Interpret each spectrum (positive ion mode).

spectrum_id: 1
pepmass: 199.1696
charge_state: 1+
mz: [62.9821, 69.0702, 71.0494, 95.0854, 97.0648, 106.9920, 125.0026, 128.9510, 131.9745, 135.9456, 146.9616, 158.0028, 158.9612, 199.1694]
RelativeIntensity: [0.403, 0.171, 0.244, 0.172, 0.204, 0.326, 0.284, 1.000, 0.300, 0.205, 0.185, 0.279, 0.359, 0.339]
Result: Likely formula C12H22O2 ([M+H]+, ion C12H23O2+). Much of the strong signal is not assigned to this ion. Elutes at 3.2 min.

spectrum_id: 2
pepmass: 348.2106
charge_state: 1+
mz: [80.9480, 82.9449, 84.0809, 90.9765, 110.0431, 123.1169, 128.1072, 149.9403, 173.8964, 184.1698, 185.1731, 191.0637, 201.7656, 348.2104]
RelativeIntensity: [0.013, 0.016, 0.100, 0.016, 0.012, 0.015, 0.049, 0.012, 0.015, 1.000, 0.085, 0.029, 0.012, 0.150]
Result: Candidate ion formulas, none certain: C19H30N3OS+, score 0.68. Top candidate: [M+H]+ of C19H29N3OS. Under C19H30N3OS+: fragment formulas: 184.1698 C11H22NO+, 128.1072 C7H14NO+, 84.0809 C5H10N+. Elutes at 3.0 min.

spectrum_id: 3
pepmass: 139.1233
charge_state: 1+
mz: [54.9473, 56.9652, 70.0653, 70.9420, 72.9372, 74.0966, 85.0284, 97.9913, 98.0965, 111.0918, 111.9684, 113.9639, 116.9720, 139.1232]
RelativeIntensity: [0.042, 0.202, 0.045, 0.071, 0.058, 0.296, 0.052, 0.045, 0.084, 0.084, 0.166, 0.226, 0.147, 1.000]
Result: Tentative composition C8H15N2+. The call may need more than this one scan. Elutes at 2.9 min.

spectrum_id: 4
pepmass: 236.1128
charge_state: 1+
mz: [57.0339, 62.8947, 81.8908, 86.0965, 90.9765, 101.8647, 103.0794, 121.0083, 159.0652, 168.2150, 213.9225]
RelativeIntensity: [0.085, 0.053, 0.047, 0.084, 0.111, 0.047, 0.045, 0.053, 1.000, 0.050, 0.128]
annotation: ["C3H5O+ (loss of C6H13NO5)", null, null, null, null, null, null, null, "C7H11O4+ (loss of C2H7NO2)", null, null]
Result: Likely triacetin, CC(=O)OCC(COC(C)=O)OC(C)=O (C9H14O6, [M+NH4]+). (p = 0.86). Elutes at 2.9 min.
Possible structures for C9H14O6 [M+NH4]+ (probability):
triacetin, CC(=O)OCC(COC(C)=O)OC(C)=O: 86%
none of these: 14%

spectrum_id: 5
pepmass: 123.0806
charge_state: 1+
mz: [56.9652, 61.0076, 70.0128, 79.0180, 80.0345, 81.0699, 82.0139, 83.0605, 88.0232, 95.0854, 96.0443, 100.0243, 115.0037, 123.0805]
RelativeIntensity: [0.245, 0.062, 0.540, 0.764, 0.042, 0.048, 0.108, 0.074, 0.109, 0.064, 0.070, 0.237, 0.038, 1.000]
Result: Likely formula C8H10O ([M+H]+, ion C8H11O+). Elutes at 2.9 min.

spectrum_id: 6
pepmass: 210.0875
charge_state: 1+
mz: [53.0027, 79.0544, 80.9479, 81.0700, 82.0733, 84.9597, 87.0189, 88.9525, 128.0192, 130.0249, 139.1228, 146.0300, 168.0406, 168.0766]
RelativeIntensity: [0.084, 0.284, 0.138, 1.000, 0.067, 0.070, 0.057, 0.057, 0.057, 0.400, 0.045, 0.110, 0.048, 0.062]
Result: Small ions: 168.0766 C7H10N3O2+, 81.0700 C6H9+, 79.0544 C6H7+. Candidate ion formulas, none certain: C9H12N3O3+, score 0.42. Elutes at 2.9 min.

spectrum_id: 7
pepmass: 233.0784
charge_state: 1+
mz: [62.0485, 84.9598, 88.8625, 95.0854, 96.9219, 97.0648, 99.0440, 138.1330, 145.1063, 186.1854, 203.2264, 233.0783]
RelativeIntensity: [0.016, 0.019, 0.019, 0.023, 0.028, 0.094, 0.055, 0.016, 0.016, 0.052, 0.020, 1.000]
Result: Tentative composition C11H14NaO4+. This scan alone may not settle the call. Elutes at 3.2 min.

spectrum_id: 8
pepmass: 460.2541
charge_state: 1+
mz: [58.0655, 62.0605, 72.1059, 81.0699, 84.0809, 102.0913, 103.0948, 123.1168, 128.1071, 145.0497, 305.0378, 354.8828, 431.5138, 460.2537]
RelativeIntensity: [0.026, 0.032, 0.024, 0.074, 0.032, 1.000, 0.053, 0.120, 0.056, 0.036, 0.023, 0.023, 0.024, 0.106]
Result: Candidate ion formulas, none certain: C22H38NO9+, score 0.66. Under C22H38NO9+: fragments: 123.1168 C9H15+, 81.0699 C6H9+. Elutes at 2.8 min.

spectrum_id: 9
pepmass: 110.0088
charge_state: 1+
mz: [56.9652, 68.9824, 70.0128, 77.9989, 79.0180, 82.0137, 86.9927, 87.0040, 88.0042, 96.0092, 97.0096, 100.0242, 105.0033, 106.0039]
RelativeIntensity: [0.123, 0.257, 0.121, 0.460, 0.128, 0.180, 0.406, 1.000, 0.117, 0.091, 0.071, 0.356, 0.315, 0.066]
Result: Reads as magnesium adduct ion (MgC3H4NO2+). (p = 0.96). Elutes at 2.9 min.

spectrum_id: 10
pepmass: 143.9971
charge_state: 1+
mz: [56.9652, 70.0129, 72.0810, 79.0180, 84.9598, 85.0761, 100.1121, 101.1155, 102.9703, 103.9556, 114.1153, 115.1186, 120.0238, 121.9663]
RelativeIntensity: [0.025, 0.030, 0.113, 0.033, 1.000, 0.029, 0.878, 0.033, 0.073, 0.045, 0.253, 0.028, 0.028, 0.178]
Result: Reads as inorganic or metal-containing ion. This scan alone may not settle the call. (p = 0.78). Elutes at 3.1 min.

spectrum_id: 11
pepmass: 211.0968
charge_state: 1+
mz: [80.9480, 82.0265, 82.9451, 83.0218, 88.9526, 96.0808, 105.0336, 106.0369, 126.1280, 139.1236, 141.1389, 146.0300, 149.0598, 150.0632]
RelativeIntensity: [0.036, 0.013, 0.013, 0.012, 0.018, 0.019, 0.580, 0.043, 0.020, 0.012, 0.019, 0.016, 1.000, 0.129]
annotation: [null, null, null, null, null, null, "C7H5O+ (loss of C4H10O3)", null, null, null, null, null, "C9H9O2+ (loss of C2H6O2)", null]
Result: Tentatively 2-(2-Hydroxyethoxy)ethyl benzoate, O=C(OCCOCCO)c1ccccc1 (C11H14O4, [M+H]+). This scan alone may not settle the call. (p = 0.57). Elutes at 3.2 min.
Possible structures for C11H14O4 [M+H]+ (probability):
2-(2-Hydroxyethoxy)ethyl benzoate, O=C(OCCOCCO)c1ccccc1: 57%
none of these: 43%

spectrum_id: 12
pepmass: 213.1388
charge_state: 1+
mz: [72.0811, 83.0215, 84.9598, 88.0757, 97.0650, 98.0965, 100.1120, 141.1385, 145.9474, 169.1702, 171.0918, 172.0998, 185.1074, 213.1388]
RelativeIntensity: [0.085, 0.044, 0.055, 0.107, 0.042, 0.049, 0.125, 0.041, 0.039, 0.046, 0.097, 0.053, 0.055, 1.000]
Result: Tentative composition C14H17N2+. Elutes at 2.9 min.

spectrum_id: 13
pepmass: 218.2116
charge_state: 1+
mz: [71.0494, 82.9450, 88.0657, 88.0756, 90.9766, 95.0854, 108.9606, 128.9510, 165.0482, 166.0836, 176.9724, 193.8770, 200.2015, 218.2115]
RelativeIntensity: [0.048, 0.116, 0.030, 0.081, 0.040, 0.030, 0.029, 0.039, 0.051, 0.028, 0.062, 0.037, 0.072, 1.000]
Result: Tentative composition C12H28NO2+. Elutes at 3.1 min.

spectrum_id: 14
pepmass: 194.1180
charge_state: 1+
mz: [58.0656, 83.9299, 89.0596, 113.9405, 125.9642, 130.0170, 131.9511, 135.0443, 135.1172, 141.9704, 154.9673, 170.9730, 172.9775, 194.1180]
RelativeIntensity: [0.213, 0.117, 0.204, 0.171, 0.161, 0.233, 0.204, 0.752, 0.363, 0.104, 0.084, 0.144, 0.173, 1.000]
annotation: ["C3H8N+ (loss of C8H8O2)", null, null, null, null, null, null, "C8H7O2+ (loss of C3H9N)", "C10H15+ (loss of CHNO2)", null, null, null, null, "precursor"]
Result: Tentative composition C11H16NO2+. (p = 0.62). Elutes at 3.1 min.
Possible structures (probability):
(3-carboxyphenyl)methyl-trimethylazanium, C[N+](C)(C)Cc1cccc(C(=O)O)c1 as [M]+: 34%
(4-carboxyphenyl)methyl-trimethylazanium, C[N+](C)(C)Cc1ccc(C(=O)O)cc1 as [M]+: 12%
1,3-Benzodioxolylbutanamine, CCC(N)Cc1ccc2c(c1)OCO2 as [M+H]+: 5%
none of these: 49%

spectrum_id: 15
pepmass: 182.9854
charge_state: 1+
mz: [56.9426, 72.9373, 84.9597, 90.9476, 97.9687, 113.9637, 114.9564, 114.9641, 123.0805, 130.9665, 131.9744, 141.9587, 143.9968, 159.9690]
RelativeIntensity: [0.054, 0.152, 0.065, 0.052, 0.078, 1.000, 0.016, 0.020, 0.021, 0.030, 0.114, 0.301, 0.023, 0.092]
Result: Reads as inorganic or metal-containing ion. (p = 0.80). Elutes at 2.8 min.

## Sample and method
Organism: Mus sp.
Acquired on: Q Exactive
Run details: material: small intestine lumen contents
Dataset: Mice GI lumen contents
MassIVE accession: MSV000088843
